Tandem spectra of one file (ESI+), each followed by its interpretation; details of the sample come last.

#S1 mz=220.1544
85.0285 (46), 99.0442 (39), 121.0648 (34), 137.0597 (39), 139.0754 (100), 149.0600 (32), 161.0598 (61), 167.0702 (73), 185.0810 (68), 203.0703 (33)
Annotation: Assigned ions: 139.0754 C8H11O2+, 99.0442 C5H7O2+, 85.0285 C4H5O2+. Likely formula C10H18O4 ([M+NH4]+, ion C10H22NO4+). Estimated probability 0.75. Retention 29 s.

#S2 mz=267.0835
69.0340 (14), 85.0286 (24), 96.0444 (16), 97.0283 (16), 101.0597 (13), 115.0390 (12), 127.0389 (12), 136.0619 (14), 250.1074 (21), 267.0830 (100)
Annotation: Low-mass fragments fit 115.0390 C5H7O3+, 85.0286 C4H5O2+. Retention 29 s.

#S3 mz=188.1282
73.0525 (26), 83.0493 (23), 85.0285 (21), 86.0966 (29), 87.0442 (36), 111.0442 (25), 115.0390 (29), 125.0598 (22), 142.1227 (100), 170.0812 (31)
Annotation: Mass differences fit CH2O2 to 142.1227. Main product ions: 142.1227 C8H16NO+, 87.0442 C4H7O2+. Likely formula C9H17NO3 ([M+H]+, ion C9H18NO3+). Estimated probability 0.84. Retention 30 s.

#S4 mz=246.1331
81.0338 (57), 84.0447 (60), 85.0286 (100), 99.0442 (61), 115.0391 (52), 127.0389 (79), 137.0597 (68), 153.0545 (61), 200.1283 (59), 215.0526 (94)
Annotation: Mass differences fit CH2O2 to 200.1283. Assigned ions: 153.0545 C8H9O3+, 137.0597 C8H9O2+, 127.0389 C6H7O3+, 99.0442 C5H7O2+, 85.0286 C4H5O2+, 84.0447 C4H6NO+. Likely formula C11H19NO5 ([M+H]+, ion C11H20NO5+). Estimated probability 0.84. Retention 30 s.

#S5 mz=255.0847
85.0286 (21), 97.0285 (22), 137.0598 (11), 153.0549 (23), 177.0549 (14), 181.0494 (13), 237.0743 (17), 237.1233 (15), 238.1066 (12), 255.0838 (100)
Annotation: Probably not a sample metabolite as such: calcium adduct ion, CaC6H19N2O6+. Estimated probability 0.61. Retention 30 s.

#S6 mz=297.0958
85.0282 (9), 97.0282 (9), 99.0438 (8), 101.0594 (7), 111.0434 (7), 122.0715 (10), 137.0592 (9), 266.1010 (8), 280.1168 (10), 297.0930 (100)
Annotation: Low-mass fragments fit 85.0282 C4H5O2+. Retention 31 s.

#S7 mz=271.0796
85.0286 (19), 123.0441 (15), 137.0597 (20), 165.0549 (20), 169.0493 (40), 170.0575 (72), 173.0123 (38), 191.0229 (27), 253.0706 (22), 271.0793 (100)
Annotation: Mass differences fit H2O to 253.0706. Tentative composition C12H15O7+. A better scan would help confirm this. Estimated probability 0.74. Retention 31 s.

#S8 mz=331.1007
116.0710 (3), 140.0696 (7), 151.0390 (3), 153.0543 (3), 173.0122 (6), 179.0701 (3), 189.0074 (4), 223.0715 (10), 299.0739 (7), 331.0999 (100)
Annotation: Mass differences fit CH4O to 299.0739, C6H12O6 to 151.0390. Low-mass fragments fit 116.0710 C5H10NO2+. Candidate ion formulas, none certain: C8H20N4O8P+, score 0.09. Retention 31 s.

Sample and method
Source: Mus musculus
Acquired on: Q Exactive
Study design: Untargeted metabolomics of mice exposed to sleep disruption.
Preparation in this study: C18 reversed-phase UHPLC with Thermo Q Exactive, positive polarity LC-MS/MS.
Strain: C57BL/6N
Treatment: sleep disruption (group not specified)
Method: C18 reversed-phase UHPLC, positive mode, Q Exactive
Project: ONR MouseStudy
Tags: Sleep disruption
